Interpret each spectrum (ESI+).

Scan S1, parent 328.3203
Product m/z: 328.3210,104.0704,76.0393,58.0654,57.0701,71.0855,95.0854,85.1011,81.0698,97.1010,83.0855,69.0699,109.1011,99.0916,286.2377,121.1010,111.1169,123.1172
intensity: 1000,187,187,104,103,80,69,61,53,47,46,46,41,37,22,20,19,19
ion: precursor,C4H10NO2+,C2H6NO2+,C3H8N+,C4H9+,C5H11+,C7H11+,C6H13+,C6H9+,C7H13+,C6H11+,C5H9+,C8H13+,-,-,C9H13+,C8H15+,C9H15+
ID: C20H42NO2+; most likely C20H41NO2 as [M+H]+. No structure assigned. Estimated probability 0.75. Eluted at 6.8 min.

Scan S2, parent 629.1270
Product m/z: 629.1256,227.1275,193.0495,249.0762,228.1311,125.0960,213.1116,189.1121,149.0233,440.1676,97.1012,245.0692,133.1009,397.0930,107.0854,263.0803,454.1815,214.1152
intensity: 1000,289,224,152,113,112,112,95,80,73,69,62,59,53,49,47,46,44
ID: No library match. Formula: undetermined. Low-mass fragments fit 133.1009 C10H13+, 125.0960 C8H13O+, 107.0854 C8H11+, 97.1012 C7H13+. Eluted at 5.6 min.

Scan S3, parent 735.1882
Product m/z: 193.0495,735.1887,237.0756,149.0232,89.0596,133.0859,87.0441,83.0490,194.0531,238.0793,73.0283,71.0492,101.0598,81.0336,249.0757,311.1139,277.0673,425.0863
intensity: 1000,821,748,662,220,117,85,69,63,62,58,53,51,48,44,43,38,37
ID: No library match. Formula candidates: C32H35N2O18+ 0.14. Low-mass fragments fit 133.0859 C6H13O3+, 101.0598 C5H9O2+, 89.0596 C4H9O2+, 87.0441 C4H7O2+, 83.0490 C5H7O+, 73.0283 C3H5O2+, 71.0492 C4H7O+. Possible markers: 89.0596 (polyethylene glycol unit). Eluted at 4.7 min.

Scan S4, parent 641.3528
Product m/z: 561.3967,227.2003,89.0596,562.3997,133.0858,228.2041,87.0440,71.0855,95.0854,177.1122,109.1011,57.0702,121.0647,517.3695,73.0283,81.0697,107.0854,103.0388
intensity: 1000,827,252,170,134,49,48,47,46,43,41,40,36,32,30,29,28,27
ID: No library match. Formula: undetermined. Precursor loses SO3 to 561.3967. Low-mass fragments fit 133.0858 C6H13O3+, 89.0596 C4H9O2+. Possible markers: 89.0596 (polyethylene glycol unit). Eluted at 6.9 min.

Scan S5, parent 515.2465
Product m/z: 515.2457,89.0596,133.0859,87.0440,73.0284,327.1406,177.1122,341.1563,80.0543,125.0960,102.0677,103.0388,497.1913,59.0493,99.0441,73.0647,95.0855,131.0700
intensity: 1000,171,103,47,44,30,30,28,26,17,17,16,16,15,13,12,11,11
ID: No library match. Formula: undetermined. Low-mass fragments fit 133.0859 C6H13O3+, 131.0700 C6H11O3+, 125.0960 C8H13O+, 103.0388 C4H7O3+, 99.0441 C5H7O2+, 95.0855 C7H11+, 89.0596 C4H9O2+, 87.0440 C4H7O2+, 73.0647 C4H9O+, 73.0284 C3H5O2+, 59.0493 C3H7O+. Possible markers: 133.0859 (polyethylene glycol unit), 89.0596 (polyethylene glycol unit). Eluted at 4.5 min.

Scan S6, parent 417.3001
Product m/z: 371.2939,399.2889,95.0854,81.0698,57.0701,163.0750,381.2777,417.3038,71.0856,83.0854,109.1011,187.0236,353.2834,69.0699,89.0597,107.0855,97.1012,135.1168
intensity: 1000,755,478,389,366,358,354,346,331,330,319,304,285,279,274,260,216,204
ion: C25H39O2+ loss of CH2O2,C26H39O3+ loss of H2O,C7H11+,C6H9+,C4H9+,C10H11O2+,C26H37O2+ loss of 2 H2O,precursor,C5H11+,C6H11+,C8H13+,-,C25H37O+ loss of CH2O2 + H2O,C5H9+,-,C8H11+,C7H13+,C10H15+
ID: Tentative composition C26H41O4+. Estimated probability 0.90. Eluted at 7.1 min.

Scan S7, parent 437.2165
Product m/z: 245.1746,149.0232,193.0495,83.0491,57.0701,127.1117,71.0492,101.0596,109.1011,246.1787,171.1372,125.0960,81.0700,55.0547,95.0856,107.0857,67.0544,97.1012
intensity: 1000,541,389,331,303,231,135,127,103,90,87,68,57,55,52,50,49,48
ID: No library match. Formula candidates: C23H33O8+ 0.85. Top candidate: [M+H]+ of C23H32O8. If C23H33O8+: main product ions: 245.1746 C13H25O4+, 193.0495 C10H9O4+, 171.1372 C10H19O2+, 149.0232 C8H5O3+, 127.1117 C8H15O+, 125.0960 C8H13O+, 109.1011 C8H13+, 107.0857 C8H11+, 101.0596 C5H9O2+, 97.1012 C7H13+, 95.0856 C7H11+, 83.0491 C5H7O+, 81.0700 C6H9+, 71.0492 C4H7O+, 67.0544 C5H7+, 57.0701 C4H9+, 55.0547 C4H7+. Eluted at 5.5 min.

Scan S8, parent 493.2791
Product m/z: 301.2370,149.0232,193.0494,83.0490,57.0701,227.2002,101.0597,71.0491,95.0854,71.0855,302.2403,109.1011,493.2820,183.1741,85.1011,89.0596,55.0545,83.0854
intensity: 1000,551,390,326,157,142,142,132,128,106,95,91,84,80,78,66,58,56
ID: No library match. Formula candidates: C27H41O8+ 0.88. If C27H41O8+: fragment formulas: 301.2370 C17H33O4+, 227.2002 C14H27O2+, 193.0494 C10H9O4+, 183.1741 C12H23O+, 149.0232 C8H5O3+, 109.1011 C8H13+, 101.0597 C5H9O2+, 95.0854 C7H11+, 85.1011 C6H13+, 83.0854 C6H11+, 83.0490 C5H7O+, 71.0855 C5H11+, 71.0491 C4H7O+, 57.0701 C4H9+, 55.0545 C4H7+. Eluted at 6.9 min.

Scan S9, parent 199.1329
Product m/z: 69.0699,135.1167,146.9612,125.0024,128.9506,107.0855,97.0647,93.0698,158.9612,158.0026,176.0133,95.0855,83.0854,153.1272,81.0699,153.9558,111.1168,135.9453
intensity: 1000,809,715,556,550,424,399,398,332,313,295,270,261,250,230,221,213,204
ion: C5H9+,C10H15+ loss of CH2O2 + H2O,-,-,-,C8H11+ loss of C3H8O3,C6H9O+,C7H9+,-,-,-,C7H11+,C6H11+,C10H17O+ loss of CH2O2,C6H9+,-,C8H15+ loss of C3H4O3,-
ID: Tentatively Undecanedioic acid, O=C(O)CCCCCCCCCC(=O)O (C11H20O4, [M+H-H2O]+). Another ion of the same compound would help confirm this. Estimated probability 0.51. Eluted at 4.4 min.

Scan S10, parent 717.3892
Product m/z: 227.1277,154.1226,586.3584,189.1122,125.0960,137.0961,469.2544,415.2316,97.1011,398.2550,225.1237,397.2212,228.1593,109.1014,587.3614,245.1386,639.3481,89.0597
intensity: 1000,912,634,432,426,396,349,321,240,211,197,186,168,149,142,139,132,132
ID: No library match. Formula: undetermined. Low-mass fragments fit 154.1226 C9H16NO+, 137.0961 C9H13O+, 125.0960 C8H13O+, 109.1014 C8H13+, 97.1011 C7H13+, 89.0597 C4H9O2+. Eluted at 5.3 min.

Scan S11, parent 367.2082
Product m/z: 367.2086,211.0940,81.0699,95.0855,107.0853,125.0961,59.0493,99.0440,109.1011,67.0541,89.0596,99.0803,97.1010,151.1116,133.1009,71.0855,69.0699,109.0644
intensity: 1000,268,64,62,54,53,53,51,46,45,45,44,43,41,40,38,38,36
ion: precursor,C9H16NaO4+,C6H9+,C7H11+,C8H11+,C8H13O+,C3H7O+,C5H7O2+,C8H13+,C5H7+,C4H9O2+,C6H11O+,C7H13+,C10H15O+,C10H13+,C5H11+,C5H9+,C7H9O+
ID: Tentative composition C18H32NaO6+. A better scan would help confirm this. Estimated probability 0.73. Eluted at 6.0 min.

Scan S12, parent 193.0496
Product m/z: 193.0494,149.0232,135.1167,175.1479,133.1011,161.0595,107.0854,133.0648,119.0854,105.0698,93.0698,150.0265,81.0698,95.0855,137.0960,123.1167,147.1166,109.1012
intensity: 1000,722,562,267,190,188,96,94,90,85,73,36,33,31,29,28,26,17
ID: Ion formula C10H9O4+; adduct and structure open. Eluted at 4.3 min.

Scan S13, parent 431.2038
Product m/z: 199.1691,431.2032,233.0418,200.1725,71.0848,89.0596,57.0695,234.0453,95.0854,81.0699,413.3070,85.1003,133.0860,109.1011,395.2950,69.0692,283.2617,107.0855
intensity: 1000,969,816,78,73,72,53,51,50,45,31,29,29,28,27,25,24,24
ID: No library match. Formula candidates: C22H32NaO7+ 0.33; C19H36KO8+ 0.09. Low-mass fragments fit 95.0854 C7H11+, 89.0596 C4H9O2+, 57.0695 C4H9+. Eluted at 7.0 min.

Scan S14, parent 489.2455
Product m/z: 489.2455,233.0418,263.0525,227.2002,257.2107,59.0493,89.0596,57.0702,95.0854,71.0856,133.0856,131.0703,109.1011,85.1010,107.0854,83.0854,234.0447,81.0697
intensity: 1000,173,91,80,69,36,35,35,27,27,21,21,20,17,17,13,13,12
ion: precursor,C10H10NaO5+,C11H12NaO6+,C14H27O2+,C15H29O3+,C3H7O+,C4H9O2+,C4H9+,C7H11+,C5H11+,C6H13O3+,C6H11O3+,C8H13+,C6H13+,C8H11+,C6H11+,-,C6H9+
ID: Tentative composition C25H38NaO8+. Estimated probability 0.61. Eluted at 7.2 min.

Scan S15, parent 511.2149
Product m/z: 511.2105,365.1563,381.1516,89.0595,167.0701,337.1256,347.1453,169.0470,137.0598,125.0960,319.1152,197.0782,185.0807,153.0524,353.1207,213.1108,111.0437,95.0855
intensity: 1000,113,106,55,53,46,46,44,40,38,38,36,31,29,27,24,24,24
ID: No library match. Formula candidates: C23H36NaO11+ 0.20. Precursor loses C6H10O4 to 365.1563. Low-mass fragments fit 137.0598 C8H9O2+, 125.0960 C8H13O+, 111.0437 C6H7O2+, 95.0855 C7H11+, 89.0595 C4H9O2+. Possible markers: 89.0595 (polyethylene glycol unit). Eluted at 4.7 min.

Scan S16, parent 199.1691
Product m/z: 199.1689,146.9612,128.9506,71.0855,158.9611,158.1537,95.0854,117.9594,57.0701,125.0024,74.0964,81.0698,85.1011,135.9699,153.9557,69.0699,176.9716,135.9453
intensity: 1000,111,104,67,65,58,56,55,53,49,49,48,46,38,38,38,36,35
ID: Tentative composition C12H23O2+. Possibly formed in the source. Eluted at 7.0 min.

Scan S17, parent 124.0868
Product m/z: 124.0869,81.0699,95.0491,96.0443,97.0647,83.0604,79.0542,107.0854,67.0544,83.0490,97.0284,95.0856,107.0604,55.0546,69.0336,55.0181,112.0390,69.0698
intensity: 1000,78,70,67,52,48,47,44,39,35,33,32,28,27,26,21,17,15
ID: Ion formula C6H10N3+; adduct and structure open. Eluted at 5.1 min.

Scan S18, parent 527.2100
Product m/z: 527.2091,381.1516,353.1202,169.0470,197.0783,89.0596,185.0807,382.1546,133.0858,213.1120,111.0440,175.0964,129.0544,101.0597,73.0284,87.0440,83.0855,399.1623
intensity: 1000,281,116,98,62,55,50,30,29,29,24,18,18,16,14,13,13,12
ion: precursor,C17H26NaO8+,C15H22NaO8+,C6H10NaO4+,C8H14NaO4+,C4H9O2+,C9H13O4+,-,C6H13O3+,C11H17O4+,C6H7O2+,C8H15O4+,C6H9O3+,C5H9O2+,C3H5O2+,C4H7O2+,C6H11+,C17H28NaO9+
ID: Tentative composition C23H36NaO12+. Eluted at 4.5 min.

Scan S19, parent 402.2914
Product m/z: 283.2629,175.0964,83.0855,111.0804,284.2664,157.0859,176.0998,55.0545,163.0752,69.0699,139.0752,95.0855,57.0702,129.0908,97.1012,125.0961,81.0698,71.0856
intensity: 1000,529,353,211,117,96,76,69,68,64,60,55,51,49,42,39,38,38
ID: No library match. Formula: undetermined. Low-mass fragments fit 157.0859 C8H13O3+, 111.0804 C7H11O+, 95.0855 C7H11+, 83.0855 C6H11+, 69.0699 C5H9+, 57.0702 C4H9+, 55.0545 C4H7+. Eluted at 6.8 min.

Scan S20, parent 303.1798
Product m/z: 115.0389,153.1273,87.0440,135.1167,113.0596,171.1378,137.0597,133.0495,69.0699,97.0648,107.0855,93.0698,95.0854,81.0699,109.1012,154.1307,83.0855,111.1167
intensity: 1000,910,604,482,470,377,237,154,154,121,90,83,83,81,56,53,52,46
ion: C5H7O3+,C10H17O+,C4H7O2+,C10H15+,C6H9O2+,C10H19O2+,C8H9O2+,C5H9O4+,C5H9+,C6H9O+,C8H11+,C7H9+,C7H11+,C6H9+,C8H13+,-,C6H11+,C8H15+
ID: C15H27O6+; most likely C15H26O6 as [M+H]+. No structure assigned. Estimated probability 0.80. Eluted at 4.9 min.

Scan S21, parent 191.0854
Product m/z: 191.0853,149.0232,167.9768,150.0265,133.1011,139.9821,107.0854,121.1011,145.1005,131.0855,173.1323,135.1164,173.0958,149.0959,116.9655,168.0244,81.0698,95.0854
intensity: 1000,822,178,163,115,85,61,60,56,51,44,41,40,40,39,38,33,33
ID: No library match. Formula: undetermined. Eluted at 6.5 min.

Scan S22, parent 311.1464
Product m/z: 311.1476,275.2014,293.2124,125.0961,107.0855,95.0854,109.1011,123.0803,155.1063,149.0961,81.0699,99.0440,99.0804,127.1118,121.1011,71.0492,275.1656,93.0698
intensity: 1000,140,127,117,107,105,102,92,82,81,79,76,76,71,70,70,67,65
ion: precursor,-,-,C8H13O+,C8H11+,C7H11+,C8H13+,C8H11O+,C9H15O2+,C10H13O+,C6H9+,C5H7O2+,C6H11O+,C8H15O+,C9H13+,C4H7O+,-,C7H9+
ID: Ion formula C14H24NaO6+; adduct and structure open. Another ion of the same compound would help confirm this. Estimated probability 0.94. Eluted at 4.7 min.

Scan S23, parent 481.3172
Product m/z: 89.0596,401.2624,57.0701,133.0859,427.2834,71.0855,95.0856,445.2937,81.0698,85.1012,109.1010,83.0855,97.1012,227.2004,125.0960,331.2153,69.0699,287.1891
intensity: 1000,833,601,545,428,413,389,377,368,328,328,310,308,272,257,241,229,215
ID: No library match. Formula: undetermined. Low-mass fragments fit 133.0859 C6H13O3+, 125.0960 C8H13O+, 109.1010 C8H13+, 97.1012 C7H13+, 95.0856 C7H11+, 89.0596 C4H9O2+, 85.1012 C6H13+, 83.0855 C6H11+, 81.0698 C6H9+, 71.0855 C5H11+, 69.0699 C5H9+, 57.0701 C4H9+. Possible markers: 133.0859 (polyethylene glycol unit), 89.0596 (polyethylene glycol unit). Eluted at 6.8 min.

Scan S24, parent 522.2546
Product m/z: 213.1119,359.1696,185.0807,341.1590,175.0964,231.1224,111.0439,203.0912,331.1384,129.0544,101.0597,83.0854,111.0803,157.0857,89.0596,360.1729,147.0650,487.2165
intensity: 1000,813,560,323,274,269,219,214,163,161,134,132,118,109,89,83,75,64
ion: C11H17O4+,C17H27O8+,C9H13O4+,C17H25O7+,C8H15O4+,C11H19O5+,C6H7O2+,C9H15O5+,C15H23O8+,C6H9O3+,C5H9O2+,C6H11+,C7H11O+,C8H13O3+,C4H9O2+,-,C6H11O4+,C23H35O11+ loss of H2O + NH3
ID: Tentative composition C23H40NO12+. Eluted at 4.5 min.

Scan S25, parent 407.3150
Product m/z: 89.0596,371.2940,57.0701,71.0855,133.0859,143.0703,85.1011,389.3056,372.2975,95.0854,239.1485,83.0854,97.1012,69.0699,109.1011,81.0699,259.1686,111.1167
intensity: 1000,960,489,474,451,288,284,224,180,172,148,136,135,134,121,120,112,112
ion: -,C25H39O2+ loss of 2 H2O,C4H9+,C5H11+,-,C7H11O3+,C6H13+,C25H41O3+ loss of H2O,-,C7H11+,-,C6H11+,C7H13+,C5H9+,C8H13+,C6H9+,-,C8H15+
ID: C25H43O4+; most likely C25H42O4 as [M+H]+. No structure assigned. Estimated probability 0.75. Eluted at 7.1 min.

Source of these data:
Source given for the study: built environment
Mass spectrometer: Q Exactive
Surface location: stair_handrail
Extract: 50% ethanol
Method: C18 positive ESI Q Exactive Plus
Setting: research building
Material: wood surface swab
Study: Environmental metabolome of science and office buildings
Tags: built environment
